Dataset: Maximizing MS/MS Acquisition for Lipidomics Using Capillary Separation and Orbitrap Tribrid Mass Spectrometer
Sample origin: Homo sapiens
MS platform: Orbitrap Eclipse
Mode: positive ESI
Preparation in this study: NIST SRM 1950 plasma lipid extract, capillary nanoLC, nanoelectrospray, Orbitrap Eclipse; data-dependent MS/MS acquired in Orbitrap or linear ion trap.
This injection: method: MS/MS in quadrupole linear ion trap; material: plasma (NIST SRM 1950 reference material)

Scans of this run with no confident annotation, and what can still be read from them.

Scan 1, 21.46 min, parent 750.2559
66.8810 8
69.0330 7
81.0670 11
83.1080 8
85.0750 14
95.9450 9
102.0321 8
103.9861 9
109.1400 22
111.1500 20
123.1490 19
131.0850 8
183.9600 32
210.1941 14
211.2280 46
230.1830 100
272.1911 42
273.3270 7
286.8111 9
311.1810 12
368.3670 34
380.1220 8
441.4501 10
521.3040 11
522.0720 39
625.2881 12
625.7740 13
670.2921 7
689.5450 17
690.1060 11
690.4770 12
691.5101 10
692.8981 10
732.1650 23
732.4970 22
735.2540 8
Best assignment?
Formula: undetermined. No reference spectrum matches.

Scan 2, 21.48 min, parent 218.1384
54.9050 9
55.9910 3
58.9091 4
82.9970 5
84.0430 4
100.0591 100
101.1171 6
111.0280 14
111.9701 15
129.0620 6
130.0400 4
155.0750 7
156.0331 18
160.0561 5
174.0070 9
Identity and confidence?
Best ion formula, uncertain: C10H20NO4+.

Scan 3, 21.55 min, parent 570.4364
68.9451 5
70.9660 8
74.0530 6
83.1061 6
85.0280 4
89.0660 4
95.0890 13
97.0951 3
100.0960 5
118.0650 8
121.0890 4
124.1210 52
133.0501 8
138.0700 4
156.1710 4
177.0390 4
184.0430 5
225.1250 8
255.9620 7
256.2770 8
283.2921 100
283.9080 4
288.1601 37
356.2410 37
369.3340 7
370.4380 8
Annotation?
Best ion formula, uncertain: C32H60NO7+.

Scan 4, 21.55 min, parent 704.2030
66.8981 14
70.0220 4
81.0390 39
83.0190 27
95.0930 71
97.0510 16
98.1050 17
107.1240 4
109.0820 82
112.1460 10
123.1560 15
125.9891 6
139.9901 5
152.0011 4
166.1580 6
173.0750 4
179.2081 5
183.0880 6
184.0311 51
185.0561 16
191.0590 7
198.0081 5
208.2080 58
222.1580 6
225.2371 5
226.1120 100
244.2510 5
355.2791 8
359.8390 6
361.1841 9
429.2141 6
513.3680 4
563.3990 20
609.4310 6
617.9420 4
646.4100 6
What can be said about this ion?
Formula: undetermined. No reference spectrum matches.

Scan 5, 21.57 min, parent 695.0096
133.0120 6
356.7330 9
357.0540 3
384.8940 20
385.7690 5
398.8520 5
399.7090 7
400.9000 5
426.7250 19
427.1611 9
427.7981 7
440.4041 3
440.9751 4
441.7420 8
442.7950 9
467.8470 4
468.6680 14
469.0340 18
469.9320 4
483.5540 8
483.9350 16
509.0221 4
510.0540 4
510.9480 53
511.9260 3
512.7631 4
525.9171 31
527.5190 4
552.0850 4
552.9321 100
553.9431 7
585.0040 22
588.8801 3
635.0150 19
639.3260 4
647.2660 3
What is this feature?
Likely inorganic or metal-containing ion.

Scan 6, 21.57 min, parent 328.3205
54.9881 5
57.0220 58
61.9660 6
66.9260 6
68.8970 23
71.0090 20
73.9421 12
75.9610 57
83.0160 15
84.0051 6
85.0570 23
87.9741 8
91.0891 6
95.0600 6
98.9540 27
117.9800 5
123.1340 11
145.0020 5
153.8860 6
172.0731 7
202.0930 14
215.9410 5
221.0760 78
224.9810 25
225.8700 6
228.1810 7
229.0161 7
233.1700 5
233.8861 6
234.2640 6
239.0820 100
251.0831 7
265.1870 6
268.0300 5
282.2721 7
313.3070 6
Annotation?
Best ion formula, uncertain: C20H42NO2+.

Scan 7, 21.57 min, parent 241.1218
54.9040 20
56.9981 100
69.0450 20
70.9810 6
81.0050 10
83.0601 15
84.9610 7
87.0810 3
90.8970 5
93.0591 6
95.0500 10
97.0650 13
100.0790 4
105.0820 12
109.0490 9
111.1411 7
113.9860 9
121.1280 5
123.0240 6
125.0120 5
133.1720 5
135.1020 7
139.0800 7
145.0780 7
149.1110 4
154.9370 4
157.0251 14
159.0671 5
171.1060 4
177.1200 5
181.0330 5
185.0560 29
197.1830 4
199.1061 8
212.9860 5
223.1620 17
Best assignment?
Formula: undetermined. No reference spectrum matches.

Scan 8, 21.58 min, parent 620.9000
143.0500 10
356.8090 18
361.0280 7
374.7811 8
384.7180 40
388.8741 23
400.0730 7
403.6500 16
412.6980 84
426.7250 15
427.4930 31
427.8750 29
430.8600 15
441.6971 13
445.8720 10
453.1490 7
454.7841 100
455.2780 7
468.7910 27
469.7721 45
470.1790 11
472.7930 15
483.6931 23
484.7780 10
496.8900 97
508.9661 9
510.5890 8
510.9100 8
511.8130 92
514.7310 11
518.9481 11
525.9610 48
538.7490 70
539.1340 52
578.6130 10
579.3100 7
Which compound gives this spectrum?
Likely inorganic or metal-containing ion.

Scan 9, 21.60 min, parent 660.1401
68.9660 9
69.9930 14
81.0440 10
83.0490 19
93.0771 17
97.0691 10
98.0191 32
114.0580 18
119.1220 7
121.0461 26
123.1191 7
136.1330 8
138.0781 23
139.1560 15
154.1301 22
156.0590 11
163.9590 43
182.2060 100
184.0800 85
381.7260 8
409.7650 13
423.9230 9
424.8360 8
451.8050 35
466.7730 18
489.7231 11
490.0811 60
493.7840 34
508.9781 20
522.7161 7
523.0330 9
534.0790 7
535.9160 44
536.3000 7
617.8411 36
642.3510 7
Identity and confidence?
Formula: undetermined. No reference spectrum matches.

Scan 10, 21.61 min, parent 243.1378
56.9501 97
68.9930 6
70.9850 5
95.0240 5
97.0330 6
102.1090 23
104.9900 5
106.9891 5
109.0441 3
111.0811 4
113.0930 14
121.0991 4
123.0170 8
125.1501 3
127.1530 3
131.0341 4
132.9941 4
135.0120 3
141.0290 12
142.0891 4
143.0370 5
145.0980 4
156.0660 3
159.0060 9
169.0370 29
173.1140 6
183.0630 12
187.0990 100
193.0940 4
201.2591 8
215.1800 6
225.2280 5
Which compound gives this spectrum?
Formula: undetermined. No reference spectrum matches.

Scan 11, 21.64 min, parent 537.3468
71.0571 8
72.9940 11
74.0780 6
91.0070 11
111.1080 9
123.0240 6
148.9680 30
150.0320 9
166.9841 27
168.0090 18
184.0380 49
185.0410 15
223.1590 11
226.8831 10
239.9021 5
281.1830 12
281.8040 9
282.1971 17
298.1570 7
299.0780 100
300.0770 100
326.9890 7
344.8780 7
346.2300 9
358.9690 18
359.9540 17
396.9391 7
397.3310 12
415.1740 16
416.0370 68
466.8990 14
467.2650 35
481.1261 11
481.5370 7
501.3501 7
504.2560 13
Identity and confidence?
Best ion formula, uncertain: C32H51NaO3P+. Another ion of the same compound would help confirm this.

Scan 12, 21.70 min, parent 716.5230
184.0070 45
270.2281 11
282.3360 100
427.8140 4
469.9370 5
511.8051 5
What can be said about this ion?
Best ion formula, uncertain: C39H75NO8P+. Much of the strong signal is not assigned to this ion.

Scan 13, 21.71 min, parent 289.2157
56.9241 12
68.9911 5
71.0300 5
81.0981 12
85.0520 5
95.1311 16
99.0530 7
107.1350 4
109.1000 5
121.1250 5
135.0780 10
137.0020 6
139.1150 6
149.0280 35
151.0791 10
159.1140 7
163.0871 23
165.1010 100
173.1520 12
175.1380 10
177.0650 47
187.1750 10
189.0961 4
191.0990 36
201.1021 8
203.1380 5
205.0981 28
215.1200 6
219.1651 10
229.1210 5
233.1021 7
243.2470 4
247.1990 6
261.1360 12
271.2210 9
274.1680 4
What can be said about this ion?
Best ion formula, uncertain: C19H29O2+. This scan alone may not settle the call. Much of the strong signal is not assigned to this ion.

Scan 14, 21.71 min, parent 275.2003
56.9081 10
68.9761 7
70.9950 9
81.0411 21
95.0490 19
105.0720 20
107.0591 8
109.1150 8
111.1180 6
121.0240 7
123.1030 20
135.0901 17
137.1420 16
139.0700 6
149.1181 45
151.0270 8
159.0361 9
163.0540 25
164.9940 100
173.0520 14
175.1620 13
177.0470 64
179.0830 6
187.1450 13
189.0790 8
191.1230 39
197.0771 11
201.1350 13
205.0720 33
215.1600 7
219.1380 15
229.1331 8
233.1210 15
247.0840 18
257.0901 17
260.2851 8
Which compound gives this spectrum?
Best ion formula, uncertain: C18H27O2+. Much of the strong signal is not assigned to this ion.

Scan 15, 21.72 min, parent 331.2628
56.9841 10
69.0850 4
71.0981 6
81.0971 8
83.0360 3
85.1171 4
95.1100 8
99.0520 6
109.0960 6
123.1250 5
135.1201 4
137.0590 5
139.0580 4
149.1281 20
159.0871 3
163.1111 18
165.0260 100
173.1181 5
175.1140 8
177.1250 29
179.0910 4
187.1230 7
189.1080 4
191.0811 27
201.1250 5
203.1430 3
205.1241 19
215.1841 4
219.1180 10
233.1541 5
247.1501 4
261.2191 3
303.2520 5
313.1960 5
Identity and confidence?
Formula: undetermined. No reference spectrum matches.

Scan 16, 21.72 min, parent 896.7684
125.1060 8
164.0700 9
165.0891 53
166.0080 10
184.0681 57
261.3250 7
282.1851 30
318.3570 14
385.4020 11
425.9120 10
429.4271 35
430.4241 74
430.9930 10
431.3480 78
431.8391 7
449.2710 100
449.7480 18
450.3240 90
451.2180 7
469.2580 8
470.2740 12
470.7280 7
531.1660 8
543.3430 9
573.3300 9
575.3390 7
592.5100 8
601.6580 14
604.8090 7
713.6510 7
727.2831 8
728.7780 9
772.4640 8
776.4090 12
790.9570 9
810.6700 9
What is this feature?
Best ion formula, uncertain: C57H102NO6+.
